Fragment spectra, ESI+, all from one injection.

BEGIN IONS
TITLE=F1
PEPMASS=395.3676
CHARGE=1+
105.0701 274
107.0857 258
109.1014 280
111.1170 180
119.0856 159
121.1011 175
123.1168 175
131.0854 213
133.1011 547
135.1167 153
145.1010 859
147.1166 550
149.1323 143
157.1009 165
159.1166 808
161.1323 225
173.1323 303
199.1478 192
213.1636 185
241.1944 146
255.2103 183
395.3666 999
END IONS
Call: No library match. No formula scored well. By mass alone: 173.1323 C13H17+, 161.1323 C12H17+, 159.1166 C12H15+, 157.1009 C12H13+, 149.1323 C11H17+, 147.1166 C11H15+, 145.1010 C11H13+, 135.1167 C10H15+, 133.1011 C10H13+, 131.0854 C10H11+, 123.1168 C9H15+, 119.0856 C9H11+, 111.1170 C8H15+, 109.1014 C8H13+, 107.0857 C8H11+, 105.0701 C8H9+. RT 6.3 min.

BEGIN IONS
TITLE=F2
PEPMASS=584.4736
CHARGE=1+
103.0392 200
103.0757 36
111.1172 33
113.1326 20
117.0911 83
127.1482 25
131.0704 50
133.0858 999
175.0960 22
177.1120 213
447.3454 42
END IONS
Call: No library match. No formula scored well. By mass alone: 133.0858 C6H13O3+, 131.0704 C6H11O3+, 117.0911 C6H13O2+, 103.0392 C4H7O3+. Possible markers: 133.0858 (polyethylene glycol unit). RT 6.3 min.

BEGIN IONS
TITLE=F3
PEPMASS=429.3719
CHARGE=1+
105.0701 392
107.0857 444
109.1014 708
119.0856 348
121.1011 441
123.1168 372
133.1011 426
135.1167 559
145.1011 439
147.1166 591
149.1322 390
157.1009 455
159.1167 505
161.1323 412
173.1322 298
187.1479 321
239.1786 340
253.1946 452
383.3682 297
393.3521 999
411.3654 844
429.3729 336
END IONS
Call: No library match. No formula scored well. By mass alone: 173.1322 C13H17+, 161.1323 C12H17+, 159.1167 C12H15+, 157.1009 C12H13+, 149.1322 C11H17+, 147.1166 C11H15+, 145.1011 C11H13+, 135.1167 C10H15+, 133.1011 C10H13+, 123.1168 C9H15+, 119.0856 C9H11+, 109.1014 C8H13+, 107.0857 C8H11+, 105.0701 C8H9+. RT 6.3 min.

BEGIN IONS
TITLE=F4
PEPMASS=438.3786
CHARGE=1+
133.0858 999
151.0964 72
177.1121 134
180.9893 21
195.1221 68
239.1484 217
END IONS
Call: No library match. No formula scored well. By mass alone: 151.0964 C6H15O4+, 133.0858 C6H13O3+. Possible markers: 133.0858 (polyethylene glycol unit). RT 6.3 min.

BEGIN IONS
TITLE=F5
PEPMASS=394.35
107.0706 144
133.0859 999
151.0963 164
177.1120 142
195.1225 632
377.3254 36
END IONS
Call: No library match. No formula scored well. By mass alone: 151.0963 C6H15O4+, 133.0859 C6H13O3+, 107.0706 C4H11O3+. Possible markers: 133.0859 (polyethylene glycol unit). RT 6.3 min.

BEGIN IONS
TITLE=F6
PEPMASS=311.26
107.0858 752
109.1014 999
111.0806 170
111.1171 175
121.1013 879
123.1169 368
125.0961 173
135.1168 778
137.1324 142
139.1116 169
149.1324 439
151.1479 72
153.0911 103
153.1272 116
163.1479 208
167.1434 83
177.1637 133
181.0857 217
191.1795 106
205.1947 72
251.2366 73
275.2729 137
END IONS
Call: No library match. No formula scored well. By mass alone: 167.1434 C11H19O+, 153.0911 C9H13O2+, 137.1324 C10H17+, 135.1168 C10H15+, 125.0961 C8H13O+, 123.1169 C9H15+, 111.1171 C8H15+, 111.0806 C7H11O+, 109.1014 C8H13+, 107.0858 C8H11+. RT 6.3 min.

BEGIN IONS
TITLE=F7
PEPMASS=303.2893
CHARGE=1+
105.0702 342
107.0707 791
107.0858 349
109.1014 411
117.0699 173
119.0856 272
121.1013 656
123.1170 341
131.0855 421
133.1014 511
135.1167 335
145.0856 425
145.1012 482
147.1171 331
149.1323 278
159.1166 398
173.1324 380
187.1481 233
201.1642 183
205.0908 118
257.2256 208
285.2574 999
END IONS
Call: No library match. No formula scored well. By mass alone: 107.0707 C4H11O3+. RT 6.4 min.

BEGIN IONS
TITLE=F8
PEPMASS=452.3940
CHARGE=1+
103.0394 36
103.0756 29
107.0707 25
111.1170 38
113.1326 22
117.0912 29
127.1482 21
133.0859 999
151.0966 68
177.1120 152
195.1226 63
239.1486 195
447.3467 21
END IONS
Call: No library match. No formula scored well. By mass alone: 151.0966 C6H15O4+, 133.0859 C6H13O3+. Possible markers: 133.0859 (polyethylene glycol unit). RT 6.4 min.

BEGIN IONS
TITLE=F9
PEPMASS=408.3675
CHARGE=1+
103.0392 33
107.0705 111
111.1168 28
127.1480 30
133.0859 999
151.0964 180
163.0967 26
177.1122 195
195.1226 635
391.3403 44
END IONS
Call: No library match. No formula scored well. By mass alone: 151.0964 C6H15O4+, 133.0859 C6H13O3+, 107.0705 C4H11O3+. Possible markers: 133.0859 (polyethylene glycol unit). RT 6.4 min.

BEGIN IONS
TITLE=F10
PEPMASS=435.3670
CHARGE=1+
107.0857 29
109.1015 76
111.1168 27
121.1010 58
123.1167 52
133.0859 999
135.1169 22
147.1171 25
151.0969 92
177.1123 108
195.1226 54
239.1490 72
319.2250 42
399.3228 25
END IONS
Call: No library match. No formula scored well. By mass alone: 133.0859 C6H13O3+, 123.1167 C9H15+, 109.1015 C8H13+. Possible markers: 133.0859 (polyethylene glycol unit). RT 6.4 min.

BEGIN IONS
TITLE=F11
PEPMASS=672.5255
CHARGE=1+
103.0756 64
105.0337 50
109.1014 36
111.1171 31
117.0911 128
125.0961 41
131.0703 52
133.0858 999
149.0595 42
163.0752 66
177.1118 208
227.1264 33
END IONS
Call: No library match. No formula scored well. By mass alone: 133.0858 C6H13O3+, 131.0703 C6H11O3+, 117.0911 C6H13O2+, 103.0756 C5H11O2+. Possible markers: 133.0858 (polyethylene glycol unit). RT 6.4 min.

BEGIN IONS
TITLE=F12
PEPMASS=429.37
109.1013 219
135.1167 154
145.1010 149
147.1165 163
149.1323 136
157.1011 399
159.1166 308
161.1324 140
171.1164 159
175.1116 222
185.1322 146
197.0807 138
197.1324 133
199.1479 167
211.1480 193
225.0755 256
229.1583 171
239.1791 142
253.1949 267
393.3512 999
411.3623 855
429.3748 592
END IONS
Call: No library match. No formula scored well. By mass alone: 171.1164 C13H15+, 161.1324 C12H17+, 159.1166 C12H15+, 157.1011 C12H13+, 149.1323 C11H17+, 147.1165 C11H15+, 145.1010 C11H13+, 135.1167 C10H15+, 109.1013 C8H13+. RT 6.5 min.

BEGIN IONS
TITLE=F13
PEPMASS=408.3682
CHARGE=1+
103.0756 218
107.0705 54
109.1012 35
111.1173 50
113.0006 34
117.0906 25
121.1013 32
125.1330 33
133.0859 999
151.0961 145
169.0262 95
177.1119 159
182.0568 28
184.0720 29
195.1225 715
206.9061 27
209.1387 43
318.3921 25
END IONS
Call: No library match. No formula scored well. By mass alone: 133.0859 C6H13O3+, 107.0705 C4H11O3+, 103.0756 C5H11O2+. Possible markers: 133.0859 (polyethylene glycol unit). RT 6.5 min.

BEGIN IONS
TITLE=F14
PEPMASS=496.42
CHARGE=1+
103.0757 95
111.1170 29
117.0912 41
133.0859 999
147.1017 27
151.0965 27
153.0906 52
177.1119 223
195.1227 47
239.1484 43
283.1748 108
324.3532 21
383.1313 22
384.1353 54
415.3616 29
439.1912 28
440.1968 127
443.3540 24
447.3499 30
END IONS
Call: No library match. No formula scored well. By mass alone: 133.0859 C6H13O3+, 103.0757 C5H11O2+. Possible markers: 133.0859 (polyethylene glycol unit). RT 6.5 min.

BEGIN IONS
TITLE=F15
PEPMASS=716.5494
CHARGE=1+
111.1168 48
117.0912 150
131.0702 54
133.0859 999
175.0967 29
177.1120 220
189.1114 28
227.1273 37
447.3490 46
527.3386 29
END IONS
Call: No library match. No formula scored well. By mass alone: 133.0859 C6H13O3+, 131.0702 C6H11O3+, 117.0912 C6H13O2+. Possible markers: 133.0859 (polyethylene glycol unit). RT 6.5 min.

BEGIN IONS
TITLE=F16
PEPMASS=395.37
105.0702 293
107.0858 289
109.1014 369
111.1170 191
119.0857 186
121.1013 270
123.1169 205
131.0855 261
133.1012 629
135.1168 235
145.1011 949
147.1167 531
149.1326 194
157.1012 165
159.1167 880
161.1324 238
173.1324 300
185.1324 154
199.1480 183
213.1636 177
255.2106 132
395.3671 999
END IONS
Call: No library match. No formula scored well. By mass alone: 173.1324 C13H17+, 161.1324 C12H17+, 159.1167 C12H15+, 157.1012 C12H13+, 149.1326 C11H17+, 147.1167 C11H15+, 145.1011 C11H13+, 135.1168 C10H15+, 133.1012 C10H13+, 131.0855 C10H11+, 123.1169 C9H15+, 119.0857 C9H11+, 111.1170 C8H15+, 109.1014 C8H13+, 107.0858 C8H11+, 105.0702 C8H9+. RT 6.5 min.

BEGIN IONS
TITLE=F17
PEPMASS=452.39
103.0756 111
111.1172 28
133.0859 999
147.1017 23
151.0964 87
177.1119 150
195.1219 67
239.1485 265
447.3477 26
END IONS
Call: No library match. No formula scored well. By mass alone: 151.0964 C6H15O4+, 133.0859 C6H13O3+, 103.0756 C5H11O2+. Possible markers: 133.0859 (polyethylene glycol unit). RT 6.5 min.

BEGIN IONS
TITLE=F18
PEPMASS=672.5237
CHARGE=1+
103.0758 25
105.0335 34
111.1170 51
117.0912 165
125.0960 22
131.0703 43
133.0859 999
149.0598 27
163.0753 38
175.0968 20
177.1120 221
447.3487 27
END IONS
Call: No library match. No formula scored well. By mass alone: 133.0859 C6H13O3+, 117.0912 C6H13O2+, 111.1170 C8H15+. Possible markers: 133.0859 (polyethylene glycol unit). RT 6.5 min.

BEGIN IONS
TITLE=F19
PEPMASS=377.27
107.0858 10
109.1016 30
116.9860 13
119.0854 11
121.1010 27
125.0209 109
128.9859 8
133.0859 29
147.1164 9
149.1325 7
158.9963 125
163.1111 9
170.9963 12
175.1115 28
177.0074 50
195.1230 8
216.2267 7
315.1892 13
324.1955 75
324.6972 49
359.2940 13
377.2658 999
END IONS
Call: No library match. No formula scored well. By mass alone: 149.1325 C11H17+, 147.1164 C11H15+, 133.0859 C6H13O3+, 119.0854 C9H11+, 109.1016 C8H13+, 107.0858 C8H11+. Possible markers: 133.0859 (polyethylene glycol unit). RT 6.5 min.

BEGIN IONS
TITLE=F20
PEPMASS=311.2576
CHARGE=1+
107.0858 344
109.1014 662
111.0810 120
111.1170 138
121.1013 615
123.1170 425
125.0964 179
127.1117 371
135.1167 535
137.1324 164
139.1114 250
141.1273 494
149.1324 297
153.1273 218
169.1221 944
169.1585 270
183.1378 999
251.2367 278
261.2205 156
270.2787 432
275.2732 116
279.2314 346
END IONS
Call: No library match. No formula scored well. By mass alone: 169.1585 C11H21O+, 169.1221 C10H17O2+, 153.1273 C10H17O+, 149.1324 C11H17+, 141.1273 C9H17O+, 139.1114 C9H15O+, 137.1324 C10H17+, 135.1167 C10H15+, 127.1117 C8H15O+, 125.0964 C8H13O+, 123.1170 C9H15+, 111.1170 C8H15+, 111.0810 C7H11O+, 109.1014 C8H13+, 107.0858 C8H11+. RT 6.6 min.

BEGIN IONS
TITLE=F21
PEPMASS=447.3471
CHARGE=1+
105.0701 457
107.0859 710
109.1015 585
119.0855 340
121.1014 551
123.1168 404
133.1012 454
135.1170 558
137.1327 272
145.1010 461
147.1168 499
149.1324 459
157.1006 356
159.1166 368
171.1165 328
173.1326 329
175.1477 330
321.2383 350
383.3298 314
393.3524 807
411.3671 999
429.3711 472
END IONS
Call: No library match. No formula scored well. By mass alone: 173.1326 C13H17+, 171.1165 C13H15+, 159.1166 C12H15+, 157.1006 C12H13+, 149.1324 C11H17+, 147.1168 C11H15+, 145.1010 C11H13+, 137.1327 C10H17+, 135.1170 C10H15+, 133.1012 C10H13+, 123.1168 C9H15+, 119.0855 C9H11+, 109.1015 C8H13+, 107.0859 C8H11+, 105.0701 C8H9+. RT 6.6 min.

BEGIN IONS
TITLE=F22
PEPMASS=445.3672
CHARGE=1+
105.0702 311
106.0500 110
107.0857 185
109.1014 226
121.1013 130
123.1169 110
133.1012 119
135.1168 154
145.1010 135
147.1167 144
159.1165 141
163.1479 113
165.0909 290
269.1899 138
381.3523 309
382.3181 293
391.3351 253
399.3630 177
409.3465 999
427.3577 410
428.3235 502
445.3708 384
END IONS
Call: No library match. No formula scored well. By mass alone: 163.1479 C12H19+, 159.1165 C12H15+, 147.1167 C11H15+, 145.1010 C11H13+, 135.1168 C10H15+, 133.1012 C10H13+, 123.1169 C9H15+, 109.1014 C8H13+, 107.0857 C8H11+, 106.0500 C3H8NO3+, 105.0702 C8H9+. RT 6.6 min.

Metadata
Organisms in the study include: Homo sapiens, Felis catus
MS platform: qExactive
Preparation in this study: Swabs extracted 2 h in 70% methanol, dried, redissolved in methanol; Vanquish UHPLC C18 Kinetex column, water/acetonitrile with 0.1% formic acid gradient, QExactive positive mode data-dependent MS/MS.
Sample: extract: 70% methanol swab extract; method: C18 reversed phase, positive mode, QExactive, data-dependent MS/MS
Dataset: Fermentation Festival Samples GNPS
